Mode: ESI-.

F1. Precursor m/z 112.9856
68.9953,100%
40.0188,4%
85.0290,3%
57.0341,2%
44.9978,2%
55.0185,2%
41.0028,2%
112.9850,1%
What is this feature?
Neutral losses: CO2 to 68.9953. Tentatively Trifluoroacetic acid, O=C(O)C(F)(F)F (C2HF3O2, [M-H]-). Confidence 0.66. RT = 3.0 min CE 35.
Candidates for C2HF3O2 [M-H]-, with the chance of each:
Trifluoroacetic acid, O=C(O)C(F)(F)F, p=66%
none of these, p=34%

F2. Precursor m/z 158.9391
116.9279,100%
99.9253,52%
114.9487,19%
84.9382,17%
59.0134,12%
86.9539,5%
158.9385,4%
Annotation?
Likely inorganic or metal-containing ion. Confidence 0.80. RT = 3.0 min CE 35.

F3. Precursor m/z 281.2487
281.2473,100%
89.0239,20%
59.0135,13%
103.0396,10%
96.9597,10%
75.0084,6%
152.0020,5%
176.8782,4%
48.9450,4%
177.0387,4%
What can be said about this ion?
Best ion formula, uncertain: C18H33O2-. This scan alone may not settle the call. RT = 3.0 min CE 35.

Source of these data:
Sample origin: Homo sapiens
Instrument: Thermo Orbitrap Fusion Lumos Tribrid
Preparation in this study: Bone marrow serum, untargeted LC-MS on Orbitrap Fusion Lumos, HILIC and reversed-phase columns, positive and negative ionisation.
Study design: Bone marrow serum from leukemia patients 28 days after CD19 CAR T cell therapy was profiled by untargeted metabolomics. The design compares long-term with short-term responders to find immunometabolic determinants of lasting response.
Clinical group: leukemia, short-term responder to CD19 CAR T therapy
Method: HILIC negative
Treatment: CD19 CAR T cell therapy
Time: day 28 after CAR T infusion
Material: bone marrow serum
Project: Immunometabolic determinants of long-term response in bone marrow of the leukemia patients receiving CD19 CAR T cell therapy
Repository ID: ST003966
